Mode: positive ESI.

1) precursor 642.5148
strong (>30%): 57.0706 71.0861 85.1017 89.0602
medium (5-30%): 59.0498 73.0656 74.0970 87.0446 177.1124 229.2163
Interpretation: Fragment formulas: 89.0602 C4H9O2+, 71.0861 C5H11+. C33H72NO10+; most likely C33H68O10 as [M+NH4]+. No structure assigned. Class: Organooxygen compounds. Estimated probability 0.97. tR 5.5 min.
Chance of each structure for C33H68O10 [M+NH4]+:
- CCCCCCCCCCCCOCC(C)OCC(C)OCC(C)OCCOCCOCCOCCOCCOCCO (15%)
- CCCCCCCCCCCCCOCC(C)OCC(C)OCCOCCOCCOCCOCCOCCOCCO (6%)
- other (79%)

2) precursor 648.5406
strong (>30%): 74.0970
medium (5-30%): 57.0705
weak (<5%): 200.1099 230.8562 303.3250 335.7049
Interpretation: Fragments with one fitting formula: 74.0970 C4H12N+, 57.0705 C4H9+. Candidate ion formulas, none certain: C36H74NO8+ (score 0.57, explains 67%). tR 5.7 min.

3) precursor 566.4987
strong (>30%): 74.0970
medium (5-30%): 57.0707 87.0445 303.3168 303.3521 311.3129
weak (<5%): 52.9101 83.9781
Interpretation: Fragments with one fitting formula: 87.0445 C4H7O2+, 74.0970 C4H12N+. tR 5.7 min.

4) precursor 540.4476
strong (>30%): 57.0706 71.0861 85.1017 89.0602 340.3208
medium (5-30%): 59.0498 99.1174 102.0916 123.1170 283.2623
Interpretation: Tentatively CCCCCCCCCCCCCCOCCOCCOCCOCCOCCOCCOCCO or a related isomer (C28H58O8, [M+NH4]+). Class: Organooxygen compounds. A better scan would help confirm this. Estimated probability 0.51. tR 5.4 min.
Chance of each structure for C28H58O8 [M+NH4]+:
- CCCCCCCCCCCCCCOCCOCCOCCOCCOCCOCCOCCO (23%)
- CCCCCCCCCCCCOCC(C)OCC(C)OCCOCCOCCOCCOCCO (14%)
- CCCCCCCCCCCCCOCC(C)OCCOCCOCCOCCOCCOCCO (8%)
- other (55%)

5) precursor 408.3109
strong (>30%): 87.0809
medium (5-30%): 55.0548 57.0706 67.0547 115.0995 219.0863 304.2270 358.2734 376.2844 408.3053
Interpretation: C24H42NO4+; most likely C24H41NO4 as [M+H]+. No structure assigned. Estimated probability 0.84. tR 5.4 min.

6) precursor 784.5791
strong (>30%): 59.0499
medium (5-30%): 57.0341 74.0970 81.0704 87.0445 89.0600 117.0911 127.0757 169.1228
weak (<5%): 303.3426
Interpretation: Fragments with one fitting formula: 169.1228 C10H17O2+, 127.0757 C7H11O2+, 117.0911 C6H13O2+, 89.0600 C4H9O2+, 87.0445 C4H7O2+, 81.0704 C6H9+, 74.0970 C4H12N+, 57.0341 C3H5O+. tR 5.4 min.

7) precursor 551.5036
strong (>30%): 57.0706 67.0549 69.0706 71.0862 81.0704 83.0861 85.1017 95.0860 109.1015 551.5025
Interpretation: Peaks explained: 95.0860 C7H11+, 57.0706 C4H9+. Tentative composition C35H67O4+. tR 5.2 min.

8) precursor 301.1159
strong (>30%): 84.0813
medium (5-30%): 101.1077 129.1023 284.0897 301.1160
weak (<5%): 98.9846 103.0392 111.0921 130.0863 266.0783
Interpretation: C9H22N2O7P+; most likely C9H21N2O7P as [M+H]+. No structure assigned. Estimated probability 0.76. tR 5.3 min.
Chance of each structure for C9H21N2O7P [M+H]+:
- NCCCCC(N)C(=O)OCC(O)COP(=O)(O)O (in silico) (18%)
- other (82%)

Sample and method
Species: Staphylococcus
Acquired on: Q Exactive HF
Preparation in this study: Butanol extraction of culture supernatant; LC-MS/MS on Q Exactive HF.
Dataset: Staphylococcus epidermidis antimicrobial peptides and heterologous BGC knockout
